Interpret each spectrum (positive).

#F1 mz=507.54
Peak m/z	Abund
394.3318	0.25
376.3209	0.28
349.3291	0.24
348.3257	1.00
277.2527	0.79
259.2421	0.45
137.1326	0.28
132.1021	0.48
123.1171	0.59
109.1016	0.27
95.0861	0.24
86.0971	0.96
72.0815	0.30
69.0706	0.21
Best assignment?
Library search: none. No formula scored well. Small ions: 137.1326 C10H17+, 132.1021 C6H14NO2+, 123.1171 C9H15+, 109.1016 C8H13+, 95.0861 C7H11+, 86.0971 C5H12N+. Often a marker: 86.0971 (leucine or isoleucine immonium); isomers are possible. It comes off at 62.6 min.

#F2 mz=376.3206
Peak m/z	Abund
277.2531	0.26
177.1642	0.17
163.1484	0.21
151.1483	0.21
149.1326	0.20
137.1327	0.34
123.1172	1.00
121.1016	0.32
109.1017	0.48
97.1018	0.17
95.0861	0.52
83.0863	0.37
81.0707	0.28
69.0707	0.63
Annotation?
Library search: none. No formula scored well. Small ions: 163.1484 C12H19+, 151.1483 C11H19+, 149.1326 C11H17+, 137.1327 C10H17+, 123.1172 C9H15+, 121.1016 C9H13+, 109.1017 C8H13+, 97.1018 C7H13+, 95.0861 C7H11+. It comes off at 62.6 min.

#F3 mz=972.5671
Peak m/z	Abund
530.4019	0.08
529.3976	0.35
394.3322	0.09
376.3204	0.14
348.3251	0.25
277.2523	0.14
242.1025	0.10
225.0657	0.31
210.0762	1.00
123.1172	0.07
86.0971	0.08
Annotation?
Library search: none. No formula scored well. Small ions: 123.1172 C9H15+, 86.0971 C5H12N+. It comes off at 62.6 min.

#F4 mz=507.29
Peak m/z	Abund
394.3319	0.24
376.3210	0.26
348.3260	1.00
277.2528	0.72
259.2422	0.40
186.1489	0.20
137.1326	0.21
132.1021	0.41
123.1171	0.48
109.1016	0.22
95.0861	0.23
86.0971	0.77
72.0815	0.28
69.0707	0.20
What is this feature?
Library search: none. No formula scored well. Small ions: 137.1326 C10H17+, 132.1021 C6H14NO2+, 123.1171 C9H15+, 109.1016 C8H13+, 95.0861 C7H11+, 86.0971 C5H12N+. Often a marker: 86.0971 (leucine or isoleucine immonium); isomers are possible. It comes off at 62.7 min.

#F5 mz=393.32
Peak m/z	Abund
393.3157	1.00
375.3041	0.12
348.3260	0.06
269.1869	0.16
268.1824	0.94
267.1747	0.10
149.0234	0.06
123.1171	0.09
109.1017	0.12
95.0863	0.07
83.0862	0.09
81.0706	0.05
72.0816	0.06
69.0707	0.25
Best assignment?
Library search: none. No formula scored well. Small ions: 149.0234 C8H5O3+, 123.1171 C9H15+, 109.1017 C8H13+. It comes off at 62.8 min.

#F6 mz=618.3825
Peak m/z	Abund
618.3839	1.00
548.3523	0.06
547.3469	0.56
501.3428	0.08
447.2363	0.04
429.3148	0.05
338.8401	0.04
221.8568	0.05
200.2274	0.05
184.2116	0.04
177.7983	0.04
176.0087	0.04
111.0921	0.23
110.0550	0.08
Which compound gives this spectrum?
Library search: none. No formula scored well. Small ions: 111.0921 C6H11N2+. It comes off at 62.8 min.

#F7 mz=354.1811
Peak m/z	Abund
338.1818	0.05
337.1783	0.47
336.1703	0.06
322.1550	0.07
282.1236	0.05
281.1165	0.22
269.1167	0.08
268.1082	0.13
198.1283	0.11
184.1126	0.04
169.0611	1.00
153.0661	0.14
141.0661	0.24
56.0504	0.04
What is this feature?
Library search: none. No formula scored well. Small ions: 169.0611 C7H9N2O3+, 153.0661 C7H9N2O2+, 141.0661 C6H9N2O2+. It comes off at 63.0 min.

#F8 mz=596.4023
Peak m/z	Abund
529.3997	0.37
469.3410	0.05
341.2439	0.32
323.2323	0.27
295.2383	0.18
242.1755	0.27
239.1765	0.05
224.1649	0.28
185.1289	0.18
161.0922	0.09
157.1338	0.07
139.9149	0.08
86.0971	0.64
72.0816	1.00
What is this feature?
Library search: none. No formula scored well. Small ions: 161.0922 C6H13N2O3+, 157.1338 C8H17N2O+. It comes off at 63.0 min.

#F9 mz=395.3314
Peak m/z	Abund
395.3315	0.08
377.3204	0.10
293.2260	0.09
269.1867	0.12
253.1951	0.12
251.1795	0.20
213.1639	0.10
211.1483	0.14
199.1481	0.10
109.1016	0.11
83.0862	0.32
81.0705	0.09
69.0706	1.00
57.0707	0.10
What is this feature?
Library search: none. No formula scored well. Small ions: 109.1016 C8H13+, 83.0862 C6H11+. It comes off at 63.1 min.

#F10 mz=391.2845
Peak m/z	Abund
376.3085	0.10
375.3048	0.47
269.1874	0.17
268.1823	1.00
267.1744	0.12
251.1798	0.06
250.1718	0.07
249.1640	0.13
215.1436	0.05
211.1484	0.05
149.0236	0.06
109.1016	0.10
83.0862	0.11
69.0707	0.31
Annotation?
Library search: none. No formula scored well. Small ions: 109.1016 C8H13+. It comes off at 63.1 min.

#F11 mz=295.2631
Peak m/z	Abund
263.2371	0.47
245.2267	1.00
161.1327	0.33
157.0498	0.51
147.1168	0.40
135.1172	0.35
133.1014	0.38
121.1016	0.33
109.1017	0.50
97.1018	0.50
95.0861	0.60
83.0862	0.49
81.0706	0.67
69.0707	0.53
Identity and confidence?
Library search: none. No formula scored well. Small ions: 135.1172 C10H15+, 121.1016 C9H13+, 109.1017 C8H13+, 97.1018 C7H13+, 95.0861 C7H11+. It comes off at 63.1 min.

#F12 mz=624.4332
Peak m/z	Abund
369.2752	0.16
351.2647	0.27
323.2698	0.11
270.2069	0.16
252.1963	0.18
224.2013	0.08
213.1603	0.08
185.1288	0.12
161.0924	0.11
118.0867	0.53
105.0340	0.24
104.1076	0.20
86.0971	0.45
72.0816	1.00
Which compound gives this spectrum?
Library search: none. No formula scored well. Small ions: 161.0924 C6H13N2O3+, 118.0867 C5H12NO2+, 104.1076 C5H14NO+. Often a marker: 104.1076 (choline); isomers are possible. It comes off at 63.1 min.

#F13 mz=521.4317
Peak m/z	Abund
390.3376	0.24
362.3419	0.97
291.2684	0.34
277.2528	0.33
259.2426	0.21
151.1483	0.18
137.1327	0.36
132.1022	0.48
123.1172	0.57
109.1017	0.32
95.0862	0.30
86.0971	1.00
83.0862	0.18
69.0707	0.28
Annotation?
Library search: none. No formula scored well. Small ions: 151.1483 C11H19+, 137.1327 C10H17+, 132.1022 C6H14NO2+, 123.1172 C9H15+, 109.1017 C8H13+, 95.0862 C7H11+. It comes off at 63.2 min.

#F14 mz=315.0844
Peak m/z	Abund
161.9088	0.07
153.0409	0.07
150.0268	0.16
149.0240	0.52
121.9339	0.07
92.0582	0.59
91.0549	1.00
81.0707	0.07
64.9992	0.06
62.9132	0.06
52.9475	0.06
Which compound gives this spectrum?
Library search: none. No formula scored well. Small ions: 91.0549 C7H7+. Often a marker: 91.0549 (benzyl or tropylium); isomers are possible. It comes off at 63.2 min.

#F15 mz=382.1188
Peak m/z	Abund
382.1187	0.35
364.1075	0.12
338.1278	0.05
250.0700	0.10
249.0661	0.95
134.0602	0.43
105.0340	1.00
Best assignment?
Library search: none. No formula scored well. It comes off at 63.3 min.

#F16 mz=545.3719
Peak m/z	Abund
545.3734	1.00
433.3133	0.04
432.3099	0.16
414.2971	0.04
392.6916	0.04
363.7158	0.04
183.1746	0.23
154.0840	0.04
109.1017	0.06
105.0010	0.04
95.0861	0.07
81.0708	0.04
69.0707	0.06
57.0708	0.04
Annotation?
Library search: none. No formula scored well. Small ions: 109.1017 C8H13+, 95.0861 C7H11+. It comes off at 63.3 min.

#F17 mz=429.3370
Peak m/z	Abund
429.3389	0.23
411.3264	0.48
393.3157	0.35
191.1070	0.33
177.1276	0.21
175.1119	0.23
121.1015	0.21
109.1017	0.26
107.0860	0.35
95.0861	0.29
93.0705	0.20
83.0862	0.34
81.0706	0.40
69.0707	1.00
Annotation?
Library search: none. No formula scored well. Small ions: 121.1015 C9H13+, 109.1017 C8H13+, 107.0860 C8H11+, 95.0861 C7H11+, 93.0705 C7H9+. It comes off at 63.4 min.

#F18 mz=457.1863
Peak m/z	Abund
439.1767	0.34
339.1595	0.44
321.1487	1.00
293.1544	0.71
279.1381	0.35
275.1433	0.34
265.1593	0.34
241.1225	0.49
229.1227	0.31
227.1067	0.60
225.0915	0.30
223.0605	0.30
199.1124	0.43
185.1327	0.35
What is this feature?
Probably not a sample metabolite as such: calcium adduct ion, CaC16H35NO11+. It comes off at 63.7 min.

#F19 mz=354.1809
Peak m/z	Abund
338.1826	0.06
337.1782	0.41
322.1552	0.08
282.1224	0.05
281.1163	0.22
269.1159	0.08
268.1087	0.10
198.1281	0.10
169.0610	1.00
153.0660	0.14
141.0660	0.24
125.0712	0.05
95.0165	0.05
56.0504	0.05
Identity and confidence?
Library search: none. No formula scored well. Small ions: 169.0610 C7H9N2O3+, 153.0660 C7H9N2O2+, 141.0660 C6H9N2O2+. It comes off at 63.8 min.

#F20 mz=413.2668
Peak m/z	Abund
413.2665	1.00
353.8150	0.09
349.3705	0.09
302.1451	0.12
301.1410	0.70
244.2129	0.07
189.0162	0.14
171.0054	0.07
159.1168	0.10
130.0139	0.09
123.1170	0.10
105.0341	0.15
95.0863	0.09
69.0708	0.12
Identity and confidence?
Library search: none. No formula scored well. Small ions: 159.1168 C12H15+, 123.1170 C9H15+. It comes off at 63.9 min.

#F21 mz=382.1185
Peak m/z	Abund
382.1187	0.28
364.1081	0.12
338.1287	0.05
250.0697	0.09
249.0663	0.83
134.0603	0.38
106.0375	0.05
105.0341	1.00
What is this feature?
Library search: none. No formula scored well. It comes off at 64.0 min.

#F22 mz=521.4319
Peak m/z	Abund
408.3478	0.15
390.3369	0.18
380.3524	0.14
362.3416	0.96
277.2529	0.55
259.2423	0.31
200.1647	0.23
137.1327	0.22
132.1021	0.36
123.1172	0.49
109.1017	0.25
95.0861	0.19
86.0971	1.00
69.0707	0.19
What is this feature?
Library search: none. No formula scored well. Small ions: 137.1327 C10H17+, 132.1021 C6H14NO2+, 123.1172 C9H15+, 109.1017 C8H13+, 95.0861 C7H11+. It comes off at 64.0 min.

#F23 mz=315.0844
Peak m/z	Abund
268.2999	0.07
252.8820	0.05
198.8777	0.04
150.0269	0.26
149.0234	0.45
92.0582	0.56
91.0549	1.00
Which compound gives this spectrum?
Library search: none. No formula scored well. Small ions: 149.0234 C8H5O3+, 91.0549 C7H7+. Often a marker: 149.0234 (phthalate), 91.0549 (benzyl or tropylium); isomers are possible. It comes off at 64.2 min.

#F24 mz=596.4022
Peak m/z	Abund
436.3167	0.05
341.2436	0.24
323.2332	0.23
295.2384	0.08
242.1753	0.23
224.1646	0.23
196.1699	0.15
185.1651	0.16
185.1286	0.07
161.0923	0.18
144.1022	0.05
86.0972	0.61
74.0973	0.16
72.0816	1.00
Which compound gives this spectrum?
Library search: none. No formula scored well. Small ions: 161.0923 C6H13N2O3+, 144.1022 C7H14NO2+. It comes off at 64.2 min.

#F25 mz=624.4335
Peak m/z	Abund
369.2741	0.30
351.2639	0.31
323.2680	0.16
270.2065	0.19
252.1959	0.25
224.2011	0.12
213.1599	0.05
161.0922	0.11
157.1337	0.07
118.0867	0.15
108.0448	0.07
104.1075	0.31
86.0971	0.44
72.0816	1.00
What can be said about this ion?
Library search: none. No formula scored well. Small ions: 161.0922 C6H13N2O3+, 157.1337 C8H17N2O+, 118.0867 C5H12NO2+, 108.0448 C6H6NO+, 104.1075 C5H14NO+. Often a marker: 104.1075 (choline); isomers are possible. It comes off at 64.3 min.

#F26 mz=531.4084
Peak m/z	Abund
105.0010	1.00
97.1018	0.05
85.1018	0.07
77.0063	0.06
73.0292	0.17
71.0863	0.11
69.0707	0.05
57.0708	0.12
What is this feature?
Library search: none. No formula scored well. Small ions: 97.1018 C7H13+, 85.1018 C6H13+. It comes off at 64.4 min.

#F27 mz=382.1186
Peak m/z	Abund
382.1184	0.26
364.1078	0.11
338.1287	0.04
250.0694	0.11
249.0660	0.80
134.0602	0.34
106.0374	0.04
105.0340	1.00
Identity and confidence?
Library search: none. No formula scored well. It comes off at 64.7 min.

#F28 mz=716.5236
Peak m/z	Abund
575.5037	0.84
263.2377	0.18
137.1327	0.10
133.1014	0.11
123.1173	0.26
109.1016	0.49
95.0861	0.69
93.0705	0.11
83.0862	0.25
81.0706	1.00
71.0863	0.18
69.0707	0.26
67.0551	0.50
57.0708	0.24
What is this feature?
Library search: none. No formula scored well. Small ions: 137.1327 C10H17+, 133.1014 C10H13+, 123.1173 C9H15+, 109.1016 C8H13+, 95.0861 C7H11+, 93.0705 C7H9+. It comes off at 65.1 min.

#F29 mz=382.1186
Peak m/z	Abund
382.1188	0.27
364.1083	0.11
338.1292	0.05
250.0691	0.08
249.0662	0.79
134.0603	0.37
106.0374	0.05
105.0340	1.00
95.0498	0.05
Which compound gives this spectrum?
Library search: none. No formula scored well. It comes off at 65.4 min.

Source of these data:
Source: Aspergillus terreus
Mass spectrometer: Q Exactive
Study: FAC-MS A terreus
Repository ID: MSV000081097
